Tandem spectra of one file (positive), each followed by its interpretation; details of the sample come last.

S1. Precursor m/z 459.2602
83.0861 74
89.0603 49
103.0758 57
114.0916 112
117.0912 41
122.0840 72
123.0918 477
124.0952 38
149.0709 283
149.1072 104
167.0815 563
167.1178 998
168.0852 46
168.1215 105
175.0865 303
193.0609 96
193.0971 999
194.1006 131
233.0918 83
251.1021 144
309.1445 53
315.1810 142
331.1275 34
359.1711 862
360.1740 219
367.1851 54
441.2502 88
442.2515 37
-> Fragments with one fitting formula: 83.0861 C6H11+. Candidate ion formulas, none certain: C24H35N4O5+, score 0.21. Retention 3.7 min.

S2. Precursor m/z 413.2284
75.1003 51
89.0601 47
100.0761 999 C5H10NO+
101.0805 58
103.0757 164 C5H11O2+
123.0918 302 C7H11N2+
132.0550 31
147.1015 58 C7H15O3+
149.0709 352 C8H9N2O+
150.0748 34
166.0975 57 C8H12N3O+
175.0500 68 C9H7N2O2+
192.0766 53 C9H10N3O2+
222.1599 181 C12H20N3O+
248.1391 220 C13H18N3O2+
249.1420 41
296.1556 30
297.1396 137
322.1293 37
323.1196 50
340.1400 324 C17H18N5O3+ (C4H11N lost)
341.1424 86
370.2234 160 C20H28N5O2+ (HNCO lost)
371.2268 48
396.2023 39
-> Tentative composition C21H29N6O3+. Retention 3.7 min.

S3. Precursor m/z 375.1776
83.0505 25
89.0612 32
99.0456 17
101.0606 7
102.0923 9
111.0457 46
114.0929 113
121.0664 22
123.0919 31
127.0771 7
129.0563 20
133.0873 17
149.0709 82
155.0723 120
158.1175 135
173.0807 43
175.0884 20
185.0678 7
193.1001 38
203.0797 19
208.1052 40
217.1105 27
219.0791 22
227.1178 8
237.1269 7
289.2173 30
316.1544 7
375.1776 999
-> Tentative composition C16H32KO7+. Another ion of the same compound would help confirm this. Retention 3.6 min.

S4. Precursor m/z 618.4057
85.0653 258 C5H9O+
87.0446 544 C4H7O2+
89.0602 300 C4H9O2+
103.0757 999 C5H11O2+
104.0790 52
117.0912 104 C6H13O2+
129.0911 286 C7H13O2+
133.0860 163 C6H13O3+
147.1015 324 C7H15O3+
173.1172 120 C9H17O3+
177.1121 46 C8H17O4+
618.4057 170 C28H60NO13+ precursor
-> Tentatively C=CCOCCOCCOCCOCCOCCOCCOCCOCCOCCOCCOCCOCCOC (C28H56O13, [M+NH4]+). Retention 3.6 min.
Chance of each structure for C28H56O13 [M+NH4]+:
  58% C=CCOCCOCCOCCOCCOCCOCCOCCOCCOCCOCCOCCOCCOC
  5% COCCOCCOCCOCCOCCOCCOCCOCCOCCOCCOCCOC1CCCCO1
  3% C=COCCCOCCOCCOCCOCCOCCOCCOCCOCCOCCOCCOCCOC
  34% not listed

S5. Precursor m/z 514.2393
89.0601 156 C4H9O2+
103.0756 49 C5H11O2+
107.0705 268 C4H11O3+
111.0443 187 C6H7O2+
129.0546 36
155.0701 544
156.0733 50
173.0807 386 C8H13O4+
174.0839 36
175.0501 33
199.0963 51 C10H15O4+
217.1068 864 C10H17O5+
218.1102 103
219.0761 999 C11H11N2O3+
220.0794 136
261.1328 233 C12H21O6+
262.1364 41
263.1024 42 C13H15N2O4+
268.0831 293 C12H14NO6+
281.1127 413 C13H17N2O5+
282.1160 79
323.1694 110 C14H27O8+
325.1389 44 C15H21N2O6+
391.1493 83
435.1753 67 C21H27N2O8+ (C2H9NO2 lost)
497.2124 261 C23H33N2O10+ (NH3 lost)
498.2156 89
-> Tentative composition C23H36N3O10+. Retention 3.7 min.

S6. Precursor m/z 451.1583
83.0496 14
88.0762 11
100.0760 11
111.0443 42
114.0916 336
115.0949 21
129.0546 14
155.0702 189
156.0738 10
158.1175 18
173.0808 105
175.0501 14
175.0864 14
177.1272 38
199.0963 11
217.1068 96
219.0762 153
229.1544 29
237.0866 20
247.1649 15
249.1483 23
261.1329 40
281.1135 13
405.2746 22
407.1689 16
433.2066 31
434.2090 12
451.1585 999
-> Candidate ion formulas, none certain: C17H27N2O12+, score 0.09. Retention 3.6 min.

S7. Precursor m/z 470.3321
87.0444 47 C4H7O2+
89.0602 78 C4H9O2+
103.0757 999 C5H11O2+
104.0790 39
117.0912 42 C6H13O2+
133.0859 40 C6H13O3+
147.1015 345 C7H15O3+
470.3319 592 C22H48NO9+ precursor
-> Tentative composition C22H48NO9+. Another ion of the same compound would help confirm this. Retention 3.7 min.

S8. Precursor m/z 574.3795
85.0653 200 C5H9O+
87.0446 389 C4H7O2+
87.0818 32
89.0602 336 C4H9O2+
103.0757 999 C5H11O2+
104.0803 48
111.0456 66 C6H7O2+
114.0916 163
117.0912 107 C6H13O2+
129.0911 240 C7H13O2+
131.1066 37
133.0859 175 C6H13O3+
147.1015 332 C7H15O3+
149.0709 243
149.1072 56
155.0702 143
158.1175 225 C8H16NO2+
167.1178 232
173.0808 124 C8H13O4+
173.1172 132 C9H17O3+
175.0891 65
177.1120 49 C8H17O4+
193.0971 205
217.1070 121 C10H17O5+
219.0796 57 C16H11O+
255.1334 55
365.1715 47
574.3799 142 C26H56NO12+ precursor
-> Tentative composition C26H56NO12+. Retention 3.7 min.

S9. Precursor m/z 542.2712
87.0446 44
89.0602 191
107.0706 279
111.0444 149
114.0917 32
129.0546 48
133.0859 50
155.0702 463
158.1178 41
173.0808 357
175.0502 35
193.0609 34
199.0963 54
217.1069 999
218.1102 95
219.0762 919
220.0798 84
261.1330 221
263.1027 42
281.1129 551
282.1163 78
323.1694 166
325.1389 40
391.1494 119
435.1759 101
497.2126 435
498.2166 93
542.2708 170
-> Losses from the precursor: C2H7N to 497.2126. Fragments with one fitting formula: 89.0602 C4H9O2+. Possible markers: 89.0602 (polyethylene glycol unit). Retention 3.7 min.

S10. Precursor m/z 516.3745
87.0445 67 C4H7O2+
87.0809 72 C5H11O+
89.0602 453 C4H9O2+
100.0761 352
103.0757 864 C5H11O2+
104.0790 52
106.0654 36
108.0685 37
114.0915 58
117.0912 63 C6H13O2+
123.0918 999
131.1066 123 C7H15O2+
133.0860 157 C6H13O3+
147.1015 255 C7H15O3+
149.0709 319
158.1175 53 C8H16NO2+
175.0501 53
175.1326 39
177.1122 50 C8H17O4+
222.1599 122
248.1390 133
271.1548 87 C14H23O5+
297.1344 319
323.1136 106
370.2236 201
396.2026 260
445.1978 248
516.3737 260 C24H54NO10+ precursor
-> Ion formula C24H54NO10+; adduct and structure open. Class: Organooxygen compounds. Retention 3.6 min.

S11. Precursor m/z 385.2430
87.0446 48 C4H7O2+
89.0602 924 C4H9O2+
90.0634 44
103.0757 999 C5H11O2+
104.0789 64
133.0859 466 C6H13O3+
134.0892 33
147.1015 225 C7H15O3+
177.1120 84 C8H17O4+
-> Tentatively COCCOCCOCCOCCOCCOCCOCCOCCO (C17H36O9, [M+H]+). Retention 3.7 min.
Chance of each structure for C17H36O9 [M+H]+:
  53% COCCOCCOCCOCCOCCOCCOCCOCCO
  47% not listed

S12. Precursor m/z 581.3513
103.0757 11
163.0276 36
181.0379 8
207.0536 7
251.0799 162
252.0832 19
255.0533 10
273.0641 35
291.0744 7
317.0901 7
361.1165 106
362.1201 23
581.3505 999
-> Ion formula C26H54NaO12+; adduct and structure open. Another ion of the same compound would help confirm this. Retention 3.7 min.

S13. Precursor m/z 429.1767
89.0602 188
103.0757 85 C5H11O2+
106.0654 30
107.0706 297 C4H11O3+
123.0917 39
147.0552 45 C8H7N2O+
149.0709 999 C8H9N2O+
150.0746 94
167.0815 30
175.0502 92 C9H7N2O2+
193.0610 31
193.0971 659 C10H13N2O2+
194.1005 76
219.0763 983 C11H11N2O3+
220.0795 135
255.1337 100 C12H19N2O4+
281.1128 198 C13H17N2O5+
282.1162 34
323.1135 129 C17H15N4O3+
324.1169 35
429.1765 90 C21H25N4O6+ precursor
-> Tentative composition C21H25N4O6+. Retention 3.7 min.
Chance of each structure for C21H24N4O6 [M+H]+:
  14% Cc1ccc(NC(=O)Nc2ccc(C)c(NC(=O)OCCOCCO)c2)cc1N=C=O (in silico)
  86% not listed

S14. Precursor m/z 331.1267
83.0498 19 C5H7O+
89.0602 20 C4H9O2+
101.0612 15 C5H9O2+
110.0616 14 C6H8NO+
111.0444 51 C6H7O2+
113.0613 13 C6H9O2+
114.0916 28 C6H12NO+
123.0934 27 C7H11N2+
129.0564 13
149.0709 164 C8H9N2O+
150.0759 12
155.0702 105
156.0759 22
158.1198 15
167.1203 23
173.0808 52 C8H13O4+
175.0867 60 C10H11N2O+
192.0795 18
193.0971 120
205.1049 29
207.1126 22
217.1071 33 C10H17O5+
218.1102 18
219.0764 20
227.1151 93 C12H16N2NaO+
237.1237 17 C12H17N2O3+ (C3H3NaO2 lost)
287.1416 38
331.1261 999 C15H20N2NaO5+ precursor
-> Ion C15H20N2NaO5+, likely [M+Na]+ of C15H20N2O5; structure open. Another ion of the same compound would help confirm this. Retention 3.6 min.

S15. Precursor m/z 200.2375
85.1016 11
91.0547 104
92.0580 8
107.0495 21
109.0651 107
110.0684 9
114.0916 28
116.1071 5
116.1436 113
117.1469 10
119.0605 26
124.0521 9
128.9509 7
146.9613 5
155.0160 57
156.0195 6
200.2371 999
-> Ion formula C13H30N+; adduct and structure open. Retention 3.7 min.

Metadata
Organism: Homo sapiens
Mass spectrometer: Q Exactive
Preparation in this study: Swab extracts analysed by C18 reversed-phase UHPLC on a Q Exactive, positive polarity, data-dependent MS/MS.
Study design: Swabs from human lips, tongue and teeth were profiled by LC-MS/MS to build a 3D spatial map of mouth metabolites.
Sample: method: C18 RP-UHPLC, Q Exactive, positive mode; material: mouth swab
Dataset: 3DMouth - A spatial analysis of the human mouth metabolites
